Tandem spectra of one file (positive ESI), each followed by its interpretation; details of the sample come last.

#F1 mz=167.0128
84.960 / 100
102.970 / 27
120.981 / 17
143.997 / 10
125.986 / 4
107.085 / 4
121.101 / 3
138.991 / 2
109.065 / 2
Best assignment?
Reads as inorganic or metal-containing ion. (p = 0.80). Retention time: 548 s.

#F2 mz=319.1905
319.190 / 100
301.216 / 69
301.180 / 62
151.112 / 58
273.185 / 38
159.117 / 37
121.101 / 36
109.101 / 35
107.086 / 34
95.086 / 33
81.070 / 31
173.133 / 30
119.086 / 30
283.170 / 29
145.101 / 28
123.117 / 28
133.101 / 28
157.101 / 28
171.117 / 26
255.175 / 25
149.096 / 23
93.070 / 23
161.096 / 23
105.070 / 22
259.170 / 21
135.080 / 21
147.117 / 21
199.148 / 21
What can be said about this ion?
The ion is C19H27O4+. (p = 1.00). Retention time: 568 s.
Annotated peaks: 81.070 C6H9+; 93.070 C7H9+; 95.086 C7H11+; 105.070 C8H9+; 107.086 C8H11+; 109.101 C8H13+; 119.086 C9H11+; 123.117 C9H15+; 135.080 C9H11O+; 147.117 C11H15+; 149.096 C10H13O+; 151.112 C10H15O+; 157.101 C12H13+; 159.117 C12H15+; 161.096 C11H13O+; 171.117 C13H15+; 173.133 C13H17+; 199.148 C15H19+; 255.175 C18H23O+; 259.170 C17H23O2+; 273.185 C18H25O2+; 283.170 C19H23O2+; 301.180 C19H25O3+; 319.190 precursor

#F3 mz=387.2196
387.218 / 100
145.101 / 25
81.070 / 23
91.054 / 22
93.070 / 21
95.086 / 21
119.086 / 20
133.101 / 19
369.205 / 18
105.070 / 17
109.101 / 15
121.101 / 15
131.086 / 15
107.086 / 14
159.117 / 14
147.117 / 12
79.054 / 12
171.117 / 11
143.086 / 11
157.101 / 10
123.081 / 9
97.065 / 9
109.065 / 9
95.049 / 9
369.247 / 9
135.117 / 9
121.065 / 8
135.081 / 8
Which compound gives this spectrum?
Formula candidates: C20H35O5S+, score 0.83; C23H32ClN2O+, score 0.10. If C20H35O5S+: peaks explained: 171.117 C13H15+, 159.117 C12H15+, 157.101 C12H13+, 147.117 C11H15+, 143.086 C11H11+, 135.117 C10H15+, 135.081 C9H11O+, 131.086 C10H11+, 123.081 C8H11O+, 121.065 C8H9O+, 119.086 C9H11+, 109.101 C8H13+, 109.065 C7H9O+, 107.086 C8H11+, 105.070 C8H9+, 97.065 C6H9O+, 95.086 C7H11+, 95.049 C6H7O+, 93.070 C7H9+, 91.054 C7H7+, 81.070 C6H9+, 79.054 C6H7+. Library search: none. Retention time: 553 s.

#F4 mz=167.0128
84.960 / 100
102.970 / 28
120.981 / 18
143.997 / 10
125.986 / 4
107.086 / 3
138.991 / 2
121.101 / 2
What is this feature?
Reads as inorganic or metal-containing ion. (p = 0.80). Retention time: 542 s.

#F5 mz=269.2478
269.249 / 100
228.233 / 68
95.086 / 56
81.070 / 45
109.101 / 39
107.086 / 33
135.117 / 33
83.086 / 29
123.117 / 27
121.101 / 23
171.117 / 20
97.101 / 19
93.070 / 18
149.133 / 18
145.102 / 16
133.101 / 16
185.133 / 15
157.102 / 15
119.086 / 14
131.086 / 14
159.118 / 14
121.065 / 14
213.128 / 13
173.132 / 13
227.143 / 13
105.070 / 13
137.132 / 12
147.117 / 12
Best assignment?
The ion is C17H33O2+. (p = 0.98). Retention time: 647 s.
Annotated peaks: 81.070 C6H9+; 83.086 C6H11+; 93.070 C7H9+; 95.086 C7H11+; 97.101 C7H13+; 105.070 C8H9+; 107.086 C8H11+; 109.101 C8H13+; 119.086 C9H11+; 123.117 C9H15+; 135.117 C10H15+; 137.132 C10H17+; 147.117 C11H15+; 269.249 precursor

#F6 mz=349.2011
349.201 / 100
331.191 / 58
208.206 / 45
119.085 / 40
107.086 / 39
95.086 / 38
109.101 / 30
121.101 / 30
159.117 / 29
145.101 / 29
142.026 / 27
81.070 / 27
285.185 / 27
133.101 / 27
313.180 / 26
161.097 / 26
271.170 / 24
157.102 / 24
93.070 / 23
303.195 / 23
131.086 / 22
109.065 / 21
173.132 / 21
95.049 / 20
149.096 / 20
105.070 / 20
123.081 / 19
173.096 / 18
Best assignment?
Likely formula C20H28O5 ([M+H]+, ion C20H29O5+). (p = 0.88). Retention time: 542 s.
Annotated peaks: 81.070 C6H9+; 93.070 C7H9+; 95.049 C6H7O+; 95.086 C7H11+; 105.070 C8H9+; 107.086 C8H11+; 109.065 C7H9O+; 109.101 C8H13+; 119.085 C9H11+; 123.081 C8H11O+; 131.086 C10H11+; 142.026 C6H6O4+•; 149.096 C10H13O+; 157.102 C12H13+; 159.117 C12H15+; 161.097 C11H13O+; 173.096 C12H13O+; 173.132 C13H17+; 271.170 C18H23O2+; 285.185 C19H25O2+; 303.195 C19H27O3+; 313.180 C20H25O3+; 331.191 C20H27O4+; 349.201 precursor

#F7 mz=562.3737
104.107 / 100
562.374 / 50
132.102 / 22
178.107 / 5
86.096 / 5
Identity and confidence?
Tentatively LDGCC 22:6, CCC=CCC=CCC=CCC=CCC=CCC=CCCC(=O)OCC(O)COC(OCC[N+](C)(C)C)C(=O)[O-] or a related isomer (C32H51NO7, [M+H]+). Class: Glycerolipids. (p = 0.67). Retention time: 602 s.
Structure candidates for C32H51NO7 [M+H]+, most likely first: LDGCC 22:6, CCC=CCC=CCC=CCC=CCC=CCC=CCCC(=O)OCC(O)COC(OCC[N+](C)(C)C)C(=O)[O-]: 67%; CCC=CCC=CCC=CCC=CCC=CCC=CCCC(=O)OC(CO)COC(OCC[N+](C)(C)C)C(=O)[O-] (in silico): 3%; not listed: 30%
Annotated peaks: 86.096 C5H12N+; 104.107 C5H14NO+; 132.102 C6H14NO2+; 178.107 C7H16NO4+; 562.374 precursor

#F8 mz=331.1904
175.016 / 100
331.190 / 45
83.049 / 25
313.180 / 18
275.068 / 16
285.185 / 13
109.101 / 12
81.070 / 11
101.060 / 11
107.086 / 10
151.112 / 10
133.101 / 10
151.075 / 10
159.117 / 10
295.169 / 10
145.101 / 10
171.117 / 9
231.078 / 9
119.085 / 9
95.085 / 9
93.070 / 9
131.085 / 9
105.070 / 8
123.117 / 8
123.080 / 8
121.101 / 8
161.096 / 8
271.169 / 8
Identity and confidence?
The ion is C20H27O4+. Retention time: 574 s.

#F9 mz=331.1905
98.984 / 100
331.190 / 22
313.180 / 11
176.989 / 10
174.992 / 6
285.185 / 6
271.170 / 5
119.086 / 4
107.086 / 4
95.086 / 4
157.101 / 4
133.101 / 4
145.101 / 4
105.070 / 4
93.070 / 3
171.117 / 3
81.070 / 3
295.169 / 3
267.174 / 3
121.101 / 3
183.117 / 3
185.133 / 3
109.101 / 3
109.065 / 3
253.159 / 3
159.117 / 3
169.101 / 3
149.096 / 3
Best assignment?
The ion is C20H27O4+. Much of the strong signal is not assigned to this ion. Retention time: 561 s.

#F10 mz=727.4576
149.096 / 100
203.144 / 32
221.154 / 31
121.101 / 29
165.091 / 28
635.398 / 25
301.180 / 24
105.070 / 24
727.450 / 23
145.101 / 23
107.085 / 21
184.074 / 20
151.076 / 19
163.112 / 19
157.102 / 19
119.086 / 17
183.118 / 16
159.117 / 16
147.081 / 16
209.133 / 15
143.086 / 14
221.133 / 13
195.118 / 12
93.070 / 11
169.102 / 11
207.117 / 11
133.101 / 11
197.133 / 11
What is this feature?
Tentatively CCCCCCCCCc1ccc(OCCOCCOCCOCCOCCOCCOCCOCCOCCOCCOCCO)cc1 or a related isomer (C37H68O12, [M+Na]+). This ion alone may not settle the call. (p = 0.50). Retention time: 630 s.
Annotated peaks: 93.070 C7H9+; 105.070 C8H9+; 107.085 C8H11+; 119.086 C9H11+; 143.086 C11H11+; 147.081 C10H11O+; 149.096 C10H13O+; 151.076 C9H11O2+; 157.102 C12H13+; 159.117 C12H15+; 163.112 C11H15O+; 165.091 C10H13O2+; 169.102 C13H13+; 183.118 C14H15+; 184.074 C9H12O4+•; 195.118 C15H15+; 197.133 C15H17+; 203.144 C14H19O+; 207.117 C16H15+; 209.133 C16H17+; 221.133 C17H17+; 221.154 C14H21O2+; 301.180 C19H25O3+

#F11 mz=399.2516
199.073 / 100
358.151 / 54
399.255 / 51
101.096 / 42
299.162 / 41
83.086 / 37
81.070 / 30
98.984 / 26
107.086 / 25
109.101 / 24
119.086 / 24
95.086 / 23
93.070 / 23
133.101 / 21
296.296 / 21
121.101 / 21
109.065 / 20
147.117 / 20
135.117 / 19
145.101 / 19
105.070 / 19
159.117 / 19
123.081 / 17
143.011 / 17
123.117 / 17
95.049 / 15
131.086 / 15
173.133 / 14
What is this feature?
Low-mass fragments fit 173.133 C13H17+, 159.117 C12H15+, 147.117 C11H15+, 135.117 C10H15+, 131.086 C10H11+, 123.117 C9H15+, 123.081 C8H11O+, 119.086 C9H11+, 109.101 C8H13+, 109.065 C7H9O+, 107.086 C8H11+, 105.070 C8H9+, 101.096 C6H13O+, 95.086 C7H11+, 95.049 C6H7O+, 93.070 C7H9+, 83.086 C6H11+, 81.070 C6H9+. No confident formula. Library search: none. Retention time: 632 s.

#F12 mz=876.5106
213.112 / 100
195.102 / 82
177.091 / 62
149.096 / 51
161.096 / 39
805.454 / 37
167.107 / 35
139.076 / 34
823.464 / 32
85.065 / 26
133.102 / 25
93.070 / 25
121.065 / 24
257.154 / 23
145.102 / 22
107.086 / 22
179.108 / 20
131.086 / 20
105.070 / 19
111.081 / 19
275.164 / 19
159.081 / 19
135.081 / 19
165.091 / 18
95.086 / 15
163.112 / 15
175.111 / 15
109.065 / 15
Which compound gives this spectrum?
Tentatively CC1=CC(C)CC2(C)CCC(O2)C23CCC(C)(CC(O2)C2OC(C)(CC2=O)C2OC4(CCCC(O4)C(C)C(=O)OC4CC(C5(O)OCCC(C)C5O)OC4C=C1)CCC2O)O3 or a related isomer (C47H70O14, [M+NH4]+). (p = 0.51). Retention time: 633 s.
Annotated peaks: 85.065 C5H9O+; 93.070 C7H9+; 95.086 C7H11+; 105.070 C8H9+; 107.086 C8H11+; 109.065 C7H9O+; 111.081 C7H11O+; 121.065 C8H9O+; 131.086 C10H11+; 135.081 C9H11O+; 139.076 C8H11O2+; 149.096 C10H13O+; 159.081 C11H11O+; 161.096 C11H13O+; 163.112 C11H15O+; 165.091 C10H13O2+; 167.107 C10H15O2+; 175.111 C12H15O+; 177.091 C11H13O2+; 179.108 C11H15O2+; 195.102 C11H15O3+; 213.112 C11H17O4+; 257.154 C17H21O2+; 275.164 C17H23O3+; 805.454 C47H65O11+; 823.464 C47H67O12+

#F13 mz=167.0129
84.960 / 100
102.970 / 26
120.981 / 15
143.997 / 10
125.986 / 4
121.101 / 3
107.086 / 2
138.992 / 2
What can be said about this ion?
Reads as inorganic or metal-containing ion. (p = 0.80). Retention time: 536 s.

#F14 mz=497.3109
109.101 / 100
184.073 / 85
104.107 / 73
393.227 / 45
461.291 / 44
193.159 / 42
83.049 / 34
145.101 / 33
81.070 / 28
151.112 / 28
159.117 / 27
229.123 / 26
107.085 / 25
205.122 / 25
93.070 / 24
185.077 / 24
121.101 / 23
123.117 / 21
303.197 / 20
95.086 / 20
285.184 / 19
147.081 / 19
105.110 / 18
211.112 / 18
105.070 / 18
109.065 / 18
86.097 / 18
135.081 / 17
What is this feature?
Losses from the precursor: 2 H2O to 461.291. Low-mass fragments fit 159.117 C12H15+, 151.112 C10H15O+, 135.081 C9H11O+, 123.117 C9H15+, 109.101 C8H13+, 109.065 C7H9O+, 107.085 C8H11+, 105.070 C8H9+, 104.107 C5H14NO+, 95.086 C7H11+, 93.070 C7H9+, 86.097 C5H12N+, 83.049 C5H7O+, 81.070 C6H9+. No confident formula. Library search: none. Retention time: 620 s.

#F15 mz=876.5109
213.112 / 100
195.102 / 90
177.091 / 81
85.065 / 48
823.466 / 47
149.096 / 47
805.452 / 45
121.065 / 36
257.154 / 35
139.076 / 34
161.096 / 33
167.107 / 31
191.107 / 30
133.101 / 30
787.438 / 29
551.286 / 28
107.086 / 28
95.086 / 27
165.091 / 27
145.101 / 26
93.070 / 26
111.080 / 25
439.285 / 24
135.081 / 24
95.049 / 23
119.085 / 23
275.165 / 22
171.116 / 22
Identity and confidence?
Tentatively CC1=CC(C)CC2(C)CCC(O2)C23CCC(C)(CC(O2)C2OC(C)(CC2=O)C2OC4(CCCC(O4)C(C)C(=O)OC4CC(C5(O)OCCC(C)C5O)OC4C=C1)CCC2O)O3 or a related isomer (C47H70O14, [M+NH4]+). (p = 0.51). Retention time: 652 s.
Annotated peaks: 85.065 C5H9O+; 93.070 C7H9+; 95.049 C6H7O+; 95.086 C7H11+; 107.086 C8H11+; 111.080 C7H11O+; 119.085 C9H11+; 121.065 C8H9O+; 135.081 C9H11O+; 139.076 C8H11O2+; 149.096 C10H13O+; 161.096 C11H13O+; 165.091 C10H13O2+; 167.107 C10H15O2+; 171.116 C13H15+; 177.091 C11H13O2+; 191.107 C12H15O2+; 195.102 C11H15O3+; 213.112 C11H17O4+; 257.154 C17H21O2+; 275.165 C17H23O3+; 439.285 C28H39O4+; 551.286 C29H43O10+; 805.452 C47H65O11+; 823.466 C47H67O12+

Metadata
Source given for the study: environmental samples
Mass spectrometer: Q Exactive
Run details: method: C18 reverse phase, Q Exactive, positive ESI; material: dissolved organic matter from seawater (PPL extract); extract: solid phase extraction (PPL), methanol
Data set: Lab ETNP 2017 and 2018
Keywords: DOM, marine metabolomes
